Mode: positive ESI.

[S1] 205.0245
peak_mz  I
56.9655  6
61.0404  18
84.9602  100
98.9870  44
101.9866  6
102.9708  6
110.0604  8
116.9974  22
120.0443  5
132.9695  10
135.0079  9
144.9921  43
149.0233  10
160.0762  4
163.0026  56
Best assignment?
Likely calcium adduct ion: CaC3H9N4O4+. (p = 0.78). Elutes at 102 s.

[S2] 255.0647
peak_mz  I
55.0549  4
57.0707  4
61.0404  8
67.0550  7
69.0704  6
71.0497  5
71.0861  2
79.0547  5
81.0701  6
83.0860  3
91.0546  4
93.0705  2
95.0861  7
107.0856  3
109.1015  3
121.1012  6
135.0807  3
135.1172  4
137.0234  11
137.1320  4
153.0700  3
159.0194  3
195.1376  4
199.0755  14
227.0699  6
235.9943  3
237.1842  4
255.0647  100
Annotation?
Precursor loses CO to 227.0699. Assigned ions: 227.0699 C14H11O3+, 199.0755 C13H11O2+, 137.0234 C7H5O3+, 91.0546 C7H7+. Ion formula probably C15H11O4+. Elutes at 95 s.

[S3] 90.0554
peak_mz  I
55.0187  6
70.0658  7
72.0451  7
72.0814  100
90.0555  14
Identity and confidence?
Fragments: 72.0451 C3H6NO+, 55.0187 C3H3O+. Ion formula C3H8NO2+; adduct and structure open. Some main peaks are unassigned, so the spectrum may be mixed. Elutes at 102 s.

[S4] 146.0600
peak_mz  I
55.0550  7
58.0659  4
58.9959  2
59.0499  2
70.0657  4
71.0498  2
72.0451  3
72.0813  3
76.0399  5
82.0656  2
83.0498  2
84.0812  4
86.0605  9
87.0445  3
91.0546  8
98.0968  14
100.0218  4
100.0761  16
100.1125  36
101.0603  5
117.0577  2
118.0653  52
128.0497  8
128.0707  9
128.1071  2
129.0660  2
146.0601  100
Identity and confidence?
Precursor loses H2O to 128.0497, CO to 118.0653. Fragment formulas: 128.0497 C9H6N+, 118.0653 C8H8N+, 91.0546 C7H7+. Ion formula C9H8NO+; adduct and structure open. Elutes at 98 s.

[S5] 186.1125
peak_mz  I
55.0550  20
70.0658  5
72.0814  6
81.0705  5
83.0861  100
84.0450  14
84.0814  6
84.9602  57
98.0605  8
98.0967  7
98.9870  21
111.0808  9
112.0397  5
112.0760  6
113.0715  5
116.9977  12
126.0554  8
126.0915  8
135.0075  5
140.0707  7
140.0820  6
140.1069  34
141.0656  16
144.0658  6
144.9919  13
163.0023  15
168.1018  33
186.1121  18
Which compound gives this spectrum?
Precursor loses H2O to 168.1018, CH2O2 to 140.1069. Fragments: 168.1018 C9H14NO2+, 140.1069 C8H14NO+, 111.0808 C7H11O+, 84.0450 C4H6NO+, 83.0861 C6H11+, 55.0550 C4H7+. C9H16NO3+; most likely C9H15NO3 as [M+H]+. No structure assigned. (p = 0.82). Elutes at 103 s.

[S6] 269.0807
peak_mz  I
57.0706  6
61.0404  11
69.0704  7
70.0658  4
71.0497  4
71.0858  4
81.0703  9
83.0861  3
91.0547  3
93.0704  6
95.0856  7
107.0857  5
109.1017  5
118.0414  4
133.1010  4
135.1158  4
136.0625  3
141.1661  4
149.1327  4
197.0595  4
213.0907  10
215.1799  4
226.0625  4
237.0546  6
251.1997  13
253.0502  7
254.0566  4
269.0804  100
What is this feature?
Precursor loses CH4O to 237.0546. By mass alone: 95.0856 C7H11+, 93.0704 C7H9+, 81.0703 C6H9+, 69.0704 C5H9+, 57.0706 C4H9+. No formula scored well. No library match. Elutes at 96 s.

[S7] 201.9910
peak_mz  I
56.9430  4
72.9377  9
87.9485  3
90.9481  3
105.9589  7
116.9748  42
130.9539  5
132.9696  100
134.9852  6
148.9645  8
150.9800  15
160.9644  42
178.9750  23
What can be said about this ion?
Likely inorganic or metal-containing ion. (p = 0.80). Elutes at 101 s.

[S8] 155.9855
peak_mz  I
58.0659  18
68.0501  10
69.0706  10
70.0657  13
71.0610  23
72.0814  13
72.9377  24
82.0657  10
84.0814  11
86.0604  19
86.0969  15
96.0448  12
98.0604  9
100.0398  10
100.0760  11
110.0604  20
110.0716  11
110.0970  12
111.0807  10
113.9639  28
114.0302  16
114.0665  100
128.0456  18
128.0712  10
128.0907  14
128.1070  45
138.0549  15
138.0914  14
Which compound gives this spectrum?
No formula scored well. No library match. Elutes at 99 s.

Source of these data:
Acquired on: Q Exactive Plus
Sample metadata: method: positive mode, Q Exactive Plus; material: carnitine standard; run type: standard
Dataset: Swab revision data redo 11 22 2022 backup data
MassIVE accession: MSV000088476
